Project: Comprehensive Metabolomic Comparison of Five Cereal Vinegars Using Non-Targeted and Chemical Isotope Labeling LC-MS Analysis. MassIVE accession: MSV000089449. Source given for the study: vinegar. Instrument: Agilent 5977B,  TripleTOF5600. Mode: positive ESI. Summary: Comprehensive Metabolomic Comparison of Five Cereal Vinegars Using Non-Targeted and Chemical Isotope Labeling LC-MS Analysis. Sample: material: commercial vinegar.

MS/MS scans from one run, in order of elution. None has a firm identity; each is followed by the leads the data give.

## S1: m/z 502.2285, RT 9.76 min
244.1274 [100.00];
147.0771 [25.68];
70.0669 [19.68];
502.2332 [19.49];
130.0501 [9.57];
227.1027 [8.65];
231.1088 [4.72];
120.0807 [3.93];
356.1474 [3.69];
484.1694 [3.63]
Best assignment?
[M+H]+ of C24H31N5O7; probably NC(=O)CCC(NC(=O)C1CCCN1C(=O)C(Cc1ccccc1)NC(=O)C1CCC(=O)N1)C(=O)O or a near isomer. Likely class: Polypeptides.
Peak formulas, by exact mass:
502.2332 = precursor
244.1274 = C5H18N5O6+
231.1088 = C8H15N4O4+
227.1027 = C10H15N2O4+
147.0771 = C5H11N2O3+
130.0501 = C5H8NO3+
Candidates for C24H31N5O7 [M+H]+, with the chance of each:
NC(=O)CCC(NC(=O)C1CCCN1C(=O)C(Cc1ccccc1)NC(=O)C1CCC(=O)N1)C(=O)O 0.71
none of these 0.29

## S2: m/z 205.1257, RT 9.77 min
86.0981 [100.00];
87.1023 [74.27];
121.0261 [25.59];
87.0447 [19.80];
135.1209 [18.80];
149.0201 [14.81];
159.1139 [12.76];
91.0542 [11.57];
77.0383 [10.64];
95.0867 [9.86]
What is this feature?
Small ions: 87.0447 C4H7O2+.

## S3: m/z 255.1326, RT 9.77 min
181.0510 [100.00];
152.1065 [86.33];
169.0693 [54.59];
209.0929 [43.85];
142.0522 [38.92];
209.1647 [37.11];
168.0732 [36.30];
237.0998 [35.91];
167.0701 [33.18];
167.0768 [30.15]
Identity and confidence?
Ion formula probably C12H19N2O4+. Another ion of the same compound would help confirm this.
Peak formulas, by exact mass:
237.0998 = C12H15NO4+•
209.0929 = C10H13N2O3+ (loss of C2H6O)
181.0510 = C9H9O4+ (loss of C3H10N2)
167.0701 = C9H11O3+ (loss of C3H8N2O)
152.1065 = C9H14NO+
142.0522 = C9H6N2+•

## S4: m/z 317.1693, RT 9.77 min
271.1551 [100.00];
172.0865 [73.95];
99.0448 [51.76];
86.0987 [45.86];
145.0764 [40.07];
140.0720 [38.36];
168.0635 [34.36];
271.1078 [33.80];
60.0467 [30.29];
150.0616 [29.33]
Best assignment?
Small ions: 145.0764 C9H9N2+, 99.0448 C5H7O2+.

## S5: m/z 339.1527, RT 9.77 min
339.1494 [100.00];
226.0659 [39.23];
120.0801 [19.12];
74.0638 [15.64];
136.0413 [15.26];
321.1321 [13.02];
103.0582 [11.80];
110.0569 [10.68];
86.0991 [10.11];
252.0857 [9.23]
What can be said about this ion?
Unknown.

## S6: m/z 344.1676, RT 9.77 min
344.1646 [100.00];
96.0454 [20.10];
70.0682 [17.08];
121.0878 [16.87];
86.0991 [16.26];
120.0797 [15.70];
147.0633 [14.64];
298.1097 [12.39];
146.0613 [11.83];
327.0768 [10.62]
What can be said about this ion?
Ion formula probably C19H23N2O4+. What was isolated is the M+1 isotope of that ion.

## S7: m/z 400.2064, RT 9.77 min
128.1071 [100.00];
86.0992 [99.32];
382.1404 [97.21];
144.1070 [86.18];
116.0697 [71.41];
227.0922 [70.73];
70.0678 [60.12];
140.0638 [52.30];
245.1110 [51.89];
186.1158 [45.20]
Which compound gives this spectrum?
Unassigned.

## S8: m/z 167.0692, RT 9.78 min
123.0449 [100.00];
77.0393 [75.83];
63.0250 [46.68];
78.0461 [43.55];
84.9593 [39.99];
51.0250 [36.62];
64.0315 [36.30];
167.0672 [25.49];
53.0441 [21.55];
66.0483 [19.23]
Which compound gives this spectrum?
C9H11O3+; most likely C9H10O3 as [M+H]+. No structure assigned.
Peak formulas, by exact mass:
123.0449 = C7H7O2+ (loss of C2H4O)
78.0461 = C6H6+•
77.0393 = C6H5+ (loss of C3H6O3)
64.0315 = C5H4+•
